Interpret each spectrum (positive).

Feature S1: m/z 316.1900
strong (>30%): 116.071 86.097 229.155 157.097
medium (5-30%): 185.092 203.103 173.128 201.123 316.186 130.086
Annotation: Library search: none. No confident formula. Small ions: 116.071 C5H10NO2+, 86.097 C5H12N+. It comes off at 0.9 min.

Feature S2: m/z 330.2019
strong (>30%): 229.155 [C11H21N2O3+] 171.113 [C8H15N2O2+] 330.202 [C15H28N3O5+ precursor]
medium (5-30%): 199.108 [C9H15N2O3+] 217.118 [C9H17N2O4+] 86.096 [C5H12N+] 183.149 [C10H19N2O+] 153.102 [C8H13N2O+] 116.071 [C5H10NO2+] 155.081 [C7H11N2O2+]
Annotation: Likely formula C15H27N3O5 ([M+H]+, ion C15H28N3O5+). It comes off at 1.1 min.
Structure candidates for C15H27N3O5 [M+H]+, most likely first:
  Thr-Pro-Ile, CCC(C)C(NC(=O)C1CCCN1C(=O)C(N)C(C)O)C(=O)O (20%)
  Thr-Pro-Leu, CC(C)CC(NC(=O)C1CCCN1C(=O)C(N)C(C)O)C(=O)O (4%)
  something else (76%)

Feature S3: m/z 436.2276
strong (>30%): 352.187 [C17H26N3O5+ (loss of CH8O4)] 382.198 [C18H28N3O6+ (loss of 3 H2O)]
medium (5-30%): 164.107 [C10H14NO+] 239.103 [C11H15N2O4+] 144.066 [C6H10NO3+] 222.076 [C11H12NO4+] 194.117 [C11H16NO2+] 230.139 [C11H20NO4+] 335.160 [C17H23N2O5+] 400.208 [C18H30N3O7+ (loss of 2 H2O)]
Annotation: Likely formula C18H33N3O9 ([M+H]+, ion C18H34N3O9+). It comes off at 1.2 min.

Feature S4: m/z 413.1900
strong (>30%): 413.189 [C17H30N2NaO8+ precursor] 213.123 [C10H17N2O3+]
medium (5-30%): 251.136 [C11H20N2NaO3+] 293.147 [C13H22N2NaO4+] 377.168 316.136 [C12H23NNaO7+ (loss of C5H7NO)] 138.052 [C5H9NNaO2+] 270.131 [C11H21NNaO5+] 196.094 [C8H15NNaO3+] 116.071 [C5H10NO2+]
Annotation: Best ion formula, uncertain: C17H30N2NaO8+. It comes off at 1.1 min.

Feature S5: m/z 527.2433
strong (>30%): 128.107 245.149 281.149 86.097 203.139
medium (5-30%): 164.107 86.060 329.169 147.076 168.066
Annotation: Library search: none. Tentative formulas, best first: C21H39N2O13+ (100% of fragment height). Losses from the precursor: C12H20O10 to 203.139. Small ions: 168.066 C8H10NO3+, 86.097 C5H12N+, 86.060 C4H8NO+. It comes off at 1.3 min.

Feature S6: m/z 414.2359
strong (>30%): 244.129 [C10H18N3O4+] 157.134 [C8H17N2O+] 86.096 [C5H12N+] 185.128 [C9H17N2O2+] 87.055 [C3H7N2O+] 195.076 [C9H11N2O3+] 196.060 230.113 [C9H16N3O4+] 147.076 [C5H11N2O3+] 213.087 [C9H13N2O4+]
Annotation: Likely formula C18H31N5O6 ([M+H]+, ion C18H32N5O6+). This scan alone may not settle the call. It comes off at 1.1 min.

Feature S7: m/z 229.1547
strong (>30%): 116.071 [C5H10NO2+] 86.096 [C5H12N+]
medium (5-30%): 229.155 [C11H21N2O3+ precursor]
Annotation: Likely formula C11H20N2O3 ([M+H]+, ion C11H21N2O3+). It comes off at 1.0 min.
Structure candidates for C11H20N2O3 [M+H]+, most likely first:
  H-Ile-Pro-OH, CCC(C)C(N)C(=O)N1CCCC1C(=O)O (29%)
  Leucylproline, CC(C)CC(N)C(=O)N1CCCC1C(=O)O (17%)
  something else (54%)

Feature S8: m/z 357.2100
strong (>30%): 86.096 [C5H12N+] 339.203 [C16H27N4O4+ (loss of H2O)] 132.102 [C6H14NO2+] 181.097 [C9H13N2O2+] 209.092 [C10H13N2O3+] 242.150 [C11H20N3O3+] 208.110
medium (5-30%): 180.113 [C9H14N3O+] 131.118 [C6H15N2O+] 83.060 [C4H7N2+]
Annotation: Best ion formula, uncertain: C16H29N4O5+. It comes off at 1.0 min.

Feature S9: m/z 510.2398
strong (>30%): 510.242 [C22H37N3NaO9+ precursor]
medium (5-30%): 390.200 348.189 [C16H27N3NaO4+] 289.115 [C13H18N2NaO4+] 138.053 [C5H9NNaO2+] 293.147 [C13H22N2NaO4+] 235.105 [C10H16N2NaO3+] 474.223 251.136 [C11H20N2NaO3+] 413.189
Annotation: Likely formula C22H37N3O9 ([M+Na]+, ion C22H37N3NaO9+). It comes off at 1.1 min.
Structure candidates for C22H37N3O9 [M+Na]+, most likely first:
  CC(C)CC(NCC(=O)C(O)C(O)C(O)CO)C(=O)N1CCCC1C(=O)N1CCCC1C(=O)O (in silico) (12%)
  CCC(C)C(NCC(=O)C(O)C(O)C(O)CO)C(=O)N1CCCC1C(=O)N1CCCC1C(=O)O (in silico) (6%)
  something else (82%)

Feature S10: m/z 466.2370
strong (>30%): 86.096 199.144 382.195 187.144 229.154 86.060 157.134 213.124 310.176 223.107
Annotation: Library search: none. Tentative formulas, best first: C23H36N3O5S+ (96% of fragment height). Small ions: 86.096 C5H12N+, 86.060 C4H8NO+. It comes off at 1.1 min.

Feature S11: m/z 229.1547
strong (>30%): 116.071 [C5H10NO2+] 86.096 [C5H12N+]
medium (5-30%): 229.155 [C11H21N2O3+ precursor]
Annotation: The ion is C11H21N2O3+. Class: Carboxylic acids and derivatives. Possibly formed in the source. It comes off at 1.2 min.

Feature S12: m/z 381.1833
strong (>30%): 105.066 [C3H9N2O2+] 219.134 [C9H19N2O4+] 216.098 132.102 [C6H14NO2+] 243.134 [C11H19N2O4+] 102.055 [C4H8NO2+] 261.144 [C11H21N2O5+] 197.128 [C10H17N2O2+] 173.129 [C8H17N2O2+] 181.061 [C8H9N2O3+]
Annotation: Likely formula C15H28N2O9 ([M+H]+, ion C15H29N2O9+). This scan alone may not settle the call. It comes off at 1.1 min.

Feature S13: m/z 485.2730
strong (>30%): 229.155 [C11H21N2O3+] 187.108 [C8H15N2O3+] 239.114 129.066 [C5H9N2O2+]
medium (5-30%): 128.082 [C5H10N3O+] 84.044 [C4H6NO+] 101.071 [C4H9N2O+] 257.124 [C10H17N4O4+] 146.092 [C5H12N3O2+] 211.119 [C9H15N4O2+]
Annotation: Likely formula C21H36N6O7 ([M+H]+, ion C21H37N6O7+). It comes off at 1.2 min.

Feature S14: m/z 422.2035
strong (>30%): 84.044 [C4H6NO+] 129.066 [C5H9N2O2+] 166.086 [C9H12NO2+] 240.098 [C10H14N3O4+] 404.193 [C19H26N5O5+ (loss of H2O)] 120.081 [C8H10N+] 128.082 [C5H10N3O+] 239.114 [C10H15N4O3+] 211.119 83.060 [C4H7N2+]
Annotation: [M+H]+ of C19H27N5O6; probably Gln-Gln-Phe, NC(=O)CCC(N)C(=O)NC(CCC(N)=O)C(=O)NC(Cc1ccccc1)C(=O)O or a near isomer. It comes off at 1.2 min.
Structure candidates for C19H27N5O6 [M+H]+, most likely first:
  Gln-Gln-Phe, NC(=O)CCC(N)C(=O)NC(CCC(N)=O)C(=O)NC(Cc1ccccc1)C(=O)O (72%)
  something else (28%)

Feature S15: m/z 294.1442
strong (>30%): 276.134 [C14H18N3O3+ (loss of H2O)] 120.081 [C8H10N+] 166.086 [C9H12NO2+] 83.060 [C4H7N2+] 231.113 [C13H15N2O2+ (loss of CH5NO2)] 277.118 [C14H17N2O4+ (loss of NH3)] 84.044 [C4H6NO+]
medium (5-30%): 230.129 [C13H16N3O+ (loss of CH2O2 + H2O)] 101.071 [C4H9N2O+] 186.091 [C12H12NO+]
Annotation: Tentatively Gln-Phe, NC(=O)CCC(N)C(=O)NC(Cc1ccccc1)C(=O)O or a related isomer (C14H19N3O4, [M+H]+). It comes off at 0.9 min.
Structure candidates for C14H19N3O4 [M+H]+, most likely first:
  Gln-Phe, NC(=O)CCC(N)C(=O)NC(Cc1ccccc1)C(=O)O (69%)
  something else (31%)

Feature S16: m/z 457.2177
strong (>30%): 373.176 [C20H25N2O5+ (loss of CH8O4)]
medium (5-30%): 421.197 [C21H29N2O7+ (loss of 2 H2O)] 164.107 [C10H14NO+] 86.097 [C5H12N+] 260.091 403.187 [C21H27N2O6+ (loss of 3 H2O)] 230.139 [C11H20NO4+] 196.133 [C11H18NO2+] 212.128 [C11H18NO3+] 295.165 [C15H23N2O4+]
Annotation: Likely formula C21H32N2O9 ([M+H]+, ion C21H33N2O9+). It comes off at 1.3 min.

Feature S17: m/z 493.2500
strong (>30%): 409.210 197.128 [C10H17N2O2+] 86.096 [C5H12N+] 239.139 [C12H19N2O3+] 90.055 [C3H8NO2+] 221.129 [C12H17N2O2+] 126.055 [C6H8NO2+] 313.186 355.198 196.145 [C10H18N3O+]
Annotation: Likely formula C20H36N4O10 ([M+H]+, ion C20H37N4O10+). It comes off at 1.0 min.

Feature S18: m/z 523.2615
strong (>30%): 439.218 307.165 243.134 [C11H19N2O4+] 469.231 [C21H33N4O8+ (loss of 3 H2O)] 86.097 [C5H12N+] 116.071 [C5H10NO2+] 242.150 [C11H20N3O3+]
medium (5-30%): 136.039 [C7H6NO2+] 338.135 308.123
Annotation: Best ion formula, uncertain: C21H39N4O11+. It comes off at 1.1 min.

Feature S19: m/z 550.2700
strong (>30%): 322.173 466.230 240.098 [C10H14N3O4+] 84.044 [C4H6NO+] 321.144 192.065 [C10H10NO3+] 432.177 [C21H26N3O7+] 219.077 [C11H11N2O3+] 209.090 243.134 [C11H19N2O4+]
Annotation: Best ion formula, uncertain: C22H40N5O11+. This scan alone may not settle the call. It comes off at 1.0 min.

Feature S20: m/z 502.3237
strong (>30%): 161.092 [C6H13N2O3+] 274.176 [C12H24N3O4+] 86.097 [C5H12N+] 144.066 [C6H10NO3+] 116.071 [C5H10NO2+]
medium (5-30%): 229.155 [C11H21N2O3+] 257.149 [C12H21N2O4+] 84.044 [C4H6NO+]
weak (<5%): 131.118 [C6H15N2O+] 242.150
Annotation: Best ion formula, uncertain: C23H44N5O7+. It comes off at 0.9 min.

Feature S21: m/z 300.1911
strong (>30%): 229.155 [C11H21N2O3+ (loss of C3H5NO)] 141.102 [C7H13N2O+] 169.097 [C8H13N2O2+]
medium (5-30%): 300.191 [C14H26N3O4+ precursor] 86.096 [C5H12N+]
weak (<5%): 132.102 130.086 183.149
Annotation: Tentatively Ala-Pro-Ile, CCC(C)C(NC(=O)C1CCCN1C(=O)C(C)N)C(=O)O or a related isomer (C14H25N3O4, [M+H]+). It comes off at 1.1 min.
Structure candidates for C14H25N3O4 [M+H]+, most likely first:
  Ala-Pro-Ile, CCC(C)C(NC(=O)C1CCCN1C(=O)C(C)N)C(=O)O (39%)
  Ala-Pro-Leu, CC(C)CC(NC(=O)C1CCCN1C(=O)C(C)N)C(=O)O (18%)
  something else (43%)

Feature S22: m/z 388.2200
strong (>30%): 129.066 [C5H9N2O2+] 84.044 [C4H6NO+] 86.097 [C5H12N+] 370.209 [C16H28N5O5+ (loss of H2O)] 240.098 [C10H14N3O4+] 132.102 [C6H14NO2+] 161.092 [C6H13N2O3+] 144.065 [C6H10NO3+] 211.119 [C9H15N4O2+] 189.124 [C8H17N2O3+]
Annotation: Tentatively Gln-Gln-Ile, CCC(C)C(NC(=O)C(CCC(N)=O)NC(=O)C(N)CCC(N)=O)C(=O)O or a related isomer (C16H29N5O6, [M+H]+). It comes off at 1.2 min.
Structure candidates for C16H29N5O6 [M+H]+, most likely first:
  Gln-Gln-Leu, CC(C)CC(NC(=O)C(CCC(N)=O)NC(=O)C(N)CCC(N)=O)C(=O)O (28%)
  Gln-Gln-Ile, CCC(C)C(NC(=O)C(CCC(N)=O)NC(=O)C(N)CCC(N)=O)C(=O)O (15%)
  something else (57%)

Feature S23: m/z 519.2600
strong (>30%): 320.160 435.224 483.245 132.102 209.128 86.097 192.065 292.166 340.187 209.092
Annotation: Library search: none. No confident formula. Small ions: 86.097 C5H12N+. It comes off at 1.2 min.

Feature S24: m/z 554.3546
strong (>30%): 213.123 [C10H17N2O3+] 326.207 [C16H28N3O4+] 211.144 [C11H19N2O2+] 183.149 [C10H19N2O+]
medium (5-30%): 116.071 [C5H10NO2+] 86.096 [C5H12N+] 308.167 229.155 [C11H21N2O3+] 326.169
weak (<5%): 126.055 [C6H8NO2+]
Annotation: Best ion formula, uncertain: C27H48N5O7+. It comes off at 1.0 min.

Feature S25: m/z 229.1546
strong (>30%): 116.071 [C5H10NO2+] 86.096 [C5H12N+]
medium (5-30%): 229.155 [C11H21N2O3+ precursor]
Annotation: Likely formula C11H20N2O3 ([M+H]+, ion C11H21N2O3+). Class: Carboxylic acids and derivatives. It comes off at 0.9 min.
Structure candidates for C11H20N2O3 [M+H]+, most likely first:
  H-Ile-Pro-OH, CCC(C)C(N)C(=O)N1CCCC1C(=O)O (29%)
  Leucylproline, CC(C)CC(N)C(=O)N1CCCC1C(=O)O (17%)
  something else (54%)

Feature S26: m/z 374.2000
strong (>30%): 86.097 [C5H12N+] 132.102 [C6H14NO2+] 129.066 [C5H9N2O2+] 189.123 [C8H17N2O3+] 101.071 [C4H9N2O+] 246.145 [C10H20N3O4+] 356.192 [C15H26N5O5+ (loss of H2O)]
medium (5-30%): 243.109 [C9H15N4O4+] 186.087 [C7H12N3O3+] 143.118 [C7H15N2O+]
Annotation: Best ion formula, uncertain: C15H28N5O6+. It comes off at 1.0 min.

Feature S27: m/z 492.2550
strong (>30%): 408.213 [C20H30N3O6+ (loss of CH8O4)] 230.139 [C11H20NO4+] 456.234 [C21H34N3O8+ (loss of 2 H2O)] 229.155 [C11H21N2O3+] 438.224 [C21H32N3O7+ (loss of 3 H2O)]
medium (5-30%): 261.159 [C15H21N2O2+] 164.107 [C10H14NO+] 364.187 [C18H26N3O5+] 217.118 [C9H17N2O4+] 474.244 [C21H36N3O9+ (loss of H2O)]
Annotation: Best ion formula, uncertain: C21H38N3O10+. It comes off at 1.2 min.

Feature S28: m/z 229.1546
strong (>30%): 116.071 [C5H10NO2+] 86.096 [C5H12N+]
medium (5-30%): 229.155 [C11H21N2O3+ precursor]
Annotation: Likely formula C11H20N2O3 ([M+H]+, ion C11H21N2O3+). It comes off at 1.1 min.
Structure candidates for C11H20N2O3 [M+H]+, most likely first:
  H-Ile-Pro-OH, CCC(C)C(N)C(=O)N1CCCC1C(=O)O (29%)
  Leucylproline, CC(C)CC(N)C(=O)N1CCCC1C(=O)O (17%)
  something else (54%)

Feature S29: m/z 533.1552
strong (>30%): 196.043 [C9H10NO2S+] 177.033 210.022 [C9H8NO3S+] 251.048 198.022 [C8H8NO3S+] 299.069 [C12H15N2O5S+]
medium (5-30%): 130.050 [C5H8NO3+] 166.050 [C8H8NO3+] 354.075 [C14H16N3O6S+] 533.151 [C20H29N4O11S+ precursor]
Annotation: Likely formula C20H28N4O11S ([M+H]+, ion C20H29N4O11S+). It comes off at 1.2 min.

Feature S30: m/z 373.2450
strong (>30%): 147.076 [C5H11N2O3+] 86.096 [C5H12N+] 130.050 [C5H8NO3+] 199.180 [C11H23N2O+]
medium (5-30%): 307.165 203.103 [C8H15N2O4+] 260.160 [C11H22N3O4+] 355.187 230.139 [C11H20NO4+] 84.044 [C4H6NO+]
Annotation: Tentatively Ile-Ile-Gln, CCC(C)C(N)C(=O)NC(C(=O)NC(CCC(N)=O)C(=O)O)C(C)CC or a related isomer (C17H32N4O5, [M+H]+). Class: Polypeptides. It comes off at 1.1 min.
Structure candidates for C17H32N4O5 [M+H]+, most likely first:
  Leu-Leu-Gln, CC(C)CC(N)C(=O)NC(CC(C)C)C(=O)NC(CCC(N)=O)C(=O)O (12%)
  Ile-Ile-Gln, CCC(C)C(N)C(=O)NC(C(=O)NC(CCC(N)=O)C(=O)O)C(C)CC (9%)
  Leu-Ile-Gln, CCC(C)C(NC(=O)C(N)CC(C)C)C(=O)NC(CCC(N)=O)C(=O)O (8%)
  Ile-Leu-Gln, CCC(C)C(N)C(=O)NC(CC(C)C)C(=O)NC(CCC(N)=O)C(=O)O (7%)
  something else (64%)

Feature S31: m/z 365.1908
strong (>30%): 128.107 [C7H14NO+] 245.150 [C11H21N2O4+] 86.097 [C5H12N+] 86.060 [C4H8NO+] 203.139 [C9H19N2O3+] 281.149 [C14H21N2O4+ (loss of CH8O4)]
medium (5-30%): 132.102 [C6H14NO2+] 199.144 [C10H19N2O2+] 252.095 120.081 [C8H10N+]
Annotation: Likely formula C15H28N2O8 ([M+H]+, ion C15H29N2O8+). It comes off at 1.0 min.

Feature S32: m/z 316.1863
strong (>30%): 229.155 [C11H21N2O3+ (loss of C3H5NO2)] 157.097 [C7H13N2O2+] 185.092 [C8H13N2O3+]
medium (5-30%): 316.186 [C14H26N3O5+ precursor] 86.096 [C5H12N+] 116.071 [C5H10NO2+] 132.102 [C6H14NO2+] 173.128 [C8H17N2O2+]
weak (<5%): 298.175 [C14H24N3O4+ (loss of H2O)] 183.149
Annotation: Likely formula C14H25N3O5 ([M+H]+, ion C14H26N3O5+). It comes off at 1.2 min.
Structure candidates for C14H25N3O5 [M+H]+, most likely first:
  Ser-Pro-Ile, CCC(C)C(NC(=O)C1CCCN1C(=O)C(N)CO)C(=O)O (30%)
  Ser-Pro-Leu, CC(C)CC(NC(=O)C1CCCN1C(=O)C(N)CO)C(=O)O (21%)
  something else (49%)

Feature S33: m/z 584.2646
strong (>30%): 243.134 242.150 284.160 132.102 [C6H14NO2+] 302.171 126.055 [C6H8NO2+] 197.129 [C10H17N2O2+] 321.145 239.139 [C12H19N2O3+] 86.096 [C5H12N+]
Annotation: Best ion formula, uncertain: C22H39N7NaO10+. This ion alone may not settle the call. It comes off at 1.0 min.

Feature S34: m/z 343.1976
strong (>30%): 309.144 229.155 [C11H21N2O3+] 239.139 [C12H19N2O3+] 267.134 [C13H19N2O4+ (loss of C2H8N2O)] 326.171 [C15H24N3O5+ (loss of NH3)]
medium (5-30%): 86.097 [C5H12N+] 184.108 [C8H14N3O2+] 325.187 [C15H25N4O4+ (loss of H2O)] 343.198 [C15H27N4O5+ precursor] 212.103 [C9H14N3O3+]
Annotation: Best ion formula, uncertain: C15H27N4O5+. It comes off at 0.9 min.

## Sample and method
Species: Zea mays, Bacillus subtilis
MS platform: Q-Exactive
Preparation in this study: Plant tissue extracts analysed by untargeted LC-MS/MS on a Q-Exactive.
This injection: time: time point T2; material: seed
Study: Corn Time Laps II
MassIVE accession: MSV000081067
